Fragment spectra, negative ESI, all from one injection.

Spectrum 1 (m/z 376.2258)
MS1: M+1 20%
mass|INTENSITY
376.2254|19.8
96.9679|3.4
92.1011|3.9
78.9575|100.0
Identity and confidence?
Tentative composition C18H35NO5P-. This scan alone may not settle the call. Some main peaks are unassigned, so the spectrum may be mixed. Eluted at 2.1 min. Energy setting: 32.5.

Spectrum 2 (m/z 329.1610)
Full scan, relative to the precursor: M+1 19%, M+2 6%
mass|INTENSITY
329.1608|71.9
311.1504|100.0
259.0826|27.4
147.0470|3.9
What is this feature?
Tentative formulas, best first: C17H21N4O3- (score 0.12, explains 61%). Precursor loses H2O to 311.1504. Eluted at 2.1 min. Energy setting: 32.5.

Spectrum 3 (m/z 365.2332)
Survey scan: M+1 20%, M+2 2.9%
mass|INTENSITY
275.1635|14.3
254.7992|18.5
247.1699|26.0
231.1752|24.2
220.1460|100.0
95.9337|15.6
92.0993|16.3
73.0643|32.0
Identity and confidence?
C21H33O5-; most likely C21H34O5 as [M-H]-. No structure assigned. Eluted at 2.1 min. Energy setting: 32.5.
Assigned peaks: 275.1635 C17H23O3- | 247.1699 C16H23O2- | 231.1752 C16H23O- | 220.1460 C14H20O2-•

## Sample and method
Organism: Homo sapiens
Acquired on: Thermo Q Exactive Orbitrap
Run details: extract: MeOH:MeCN:H2O (5:3:2); material: cultured CD34+-derived reticulocytes; method: lipidomics, negative mode
Study: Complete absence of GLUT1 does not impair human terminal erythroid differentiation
